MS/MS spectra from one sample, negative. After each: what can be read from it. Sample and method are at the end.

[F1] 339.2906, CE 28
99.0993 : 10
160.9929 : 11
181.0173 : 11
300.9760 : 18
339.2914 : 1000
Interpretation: Best ion formula, uncertain: C21H39O3-. A better scan would help confirm this. tR 5.4 min.

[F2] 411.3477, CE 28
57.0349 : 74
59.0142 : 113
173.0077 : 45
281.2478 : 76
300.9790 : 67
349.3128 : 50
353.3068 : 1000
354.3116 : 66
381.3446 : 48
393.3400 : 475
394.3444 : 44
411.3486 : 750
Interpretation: Ion formula C25H47O4-; adduct and structure open. A better scan would help confirm this. tR 5.4 min.

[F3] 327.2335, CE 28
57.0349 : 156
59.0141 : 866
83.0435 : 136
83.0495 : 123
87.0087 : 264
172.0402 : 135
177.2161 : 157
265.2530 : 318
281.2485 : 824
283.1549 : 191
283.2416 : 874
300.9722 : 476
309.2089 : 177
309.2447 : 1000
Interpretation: Ion formula C22H31O2-; adduct and structure open. A better scan would help confirm this. The spectrum may be mixed. tR 5.5 min.

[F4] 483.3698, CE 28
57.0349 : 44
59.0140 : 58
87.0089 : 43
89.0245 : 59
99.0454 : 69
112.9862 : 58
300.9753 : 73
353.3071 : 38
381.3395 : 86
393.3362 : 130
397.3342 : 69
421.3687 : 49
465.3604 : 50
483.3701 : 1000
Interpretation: Best ion formula, uncertain: C28H51O6-. A better scan would help confirm this. tR 5.5 min.

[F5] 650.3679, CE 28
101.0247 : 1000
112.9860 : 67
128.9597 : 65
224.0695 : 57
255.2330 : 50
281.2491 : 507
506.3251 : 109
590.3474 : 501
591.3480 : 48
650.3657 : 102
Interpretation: A weak lead: PC 22:2;O, C30H56NO9P, [M+HCOO]-. tR 5.5 min.

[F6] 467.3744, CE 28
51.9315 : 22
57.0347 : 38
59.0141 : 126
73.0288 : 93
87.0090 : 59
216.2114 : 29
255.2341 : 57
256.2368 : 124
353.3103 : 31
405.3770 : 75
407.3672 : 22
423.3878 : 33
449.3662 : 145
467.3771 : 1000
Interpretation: Best ion formula, uncertain: C28H51O5-. tR 5.5 min.

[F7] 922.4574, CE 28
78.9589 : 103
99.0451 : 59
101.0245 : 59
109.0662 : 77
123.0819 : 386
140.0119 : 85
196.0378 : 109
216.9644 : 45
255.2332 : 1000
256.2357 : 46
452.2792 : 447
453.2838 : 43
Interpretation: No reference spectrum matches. No formula scored well. Small ions: 123.0819 C8H11O-, 109.0662 C7H9O-, 101.0245 C4H5O3-. tR 5.5 min.

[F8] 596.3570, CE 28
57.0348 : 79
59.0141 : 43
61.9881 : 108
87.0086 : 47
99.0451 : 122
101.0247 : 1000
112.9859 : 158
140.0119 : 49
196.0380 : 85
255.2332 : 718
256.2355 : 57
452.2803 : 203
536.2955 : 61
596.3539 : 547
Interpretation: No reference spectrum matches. Ranked ion formulas (unconfirmed): C30H50N3O9- (71% of fragment height). Small ions: 101.0247 C4H5O3-, 99.0451 C5H7O2-, 57.0348 C3H5O-. tR 5.5 min.

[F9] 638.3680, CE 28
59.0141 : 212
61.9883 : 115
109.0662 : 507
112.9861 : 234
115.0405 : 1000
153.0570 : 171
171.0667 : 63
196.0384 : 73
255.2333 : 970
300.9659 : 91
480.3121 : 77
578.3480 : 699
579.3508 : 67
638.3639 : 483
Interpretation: Best ion formula, uncertain: C30H57NO11P-. tR 5.5 min.

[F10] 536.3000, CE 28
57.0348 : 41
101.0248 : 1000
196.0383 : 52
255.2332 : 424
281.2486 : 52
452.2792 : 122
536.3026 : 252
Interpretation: Probably PE 20:1;O, C25H48NO9P, as [M-H]-. tR 5.5 min.

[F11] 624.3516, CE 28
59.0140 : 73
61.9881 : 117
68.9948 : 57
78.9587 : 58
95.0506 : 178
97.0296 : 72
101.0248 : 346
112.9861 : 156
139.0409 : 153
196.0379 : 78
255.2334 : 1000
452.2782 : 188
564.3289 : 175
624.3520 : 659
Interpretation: Ion formula C29H55NO11P-; adduct and structure open. A better scan would help confirm this. tR 5.6 min.

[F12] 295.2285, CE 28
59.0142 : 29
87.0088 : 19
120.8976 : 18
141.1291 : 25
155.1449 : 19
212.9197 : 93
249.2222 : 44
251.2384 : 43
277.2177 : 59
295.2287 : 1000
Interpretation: Ion formula C18H31O3-; adduct and structure open. tR 5.6 min.

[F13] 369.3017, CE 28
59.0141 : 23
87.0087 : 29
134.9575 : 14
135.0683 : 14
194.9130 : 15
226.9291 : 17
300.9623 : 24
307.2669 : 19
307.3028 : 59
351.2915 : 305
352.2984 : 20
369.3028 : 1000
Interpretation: Ion formula C22H41O4-; adduct and structure open. A better scan would help confirm this. tR 5.6 min.

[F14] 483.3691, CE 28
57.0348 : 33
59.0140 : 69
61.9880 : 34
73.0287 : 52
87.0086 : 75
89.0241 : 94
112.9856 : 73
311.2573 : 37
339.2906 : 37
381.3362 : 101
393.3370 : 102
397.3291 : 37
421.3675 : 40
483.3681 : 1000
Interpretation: Best ion formula, uncertain: C28H51O6-. A better scan would help confirm this. tR 5.6 min.

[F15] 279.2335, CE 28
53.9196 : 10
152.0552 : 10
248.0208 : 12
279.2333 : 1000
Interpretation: Best ion formula, uncertain: C18H31O2-. tR 5.6 min.

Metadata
Organism or sample type: Mus musculus
Instrument: Thermo Q Exactive HF hybrid Orbitrap
Medium: standard chow diet
Material: liver
Data set: Untargeted lipidomics of WT and Cyp2c44(-/-) mice liver.
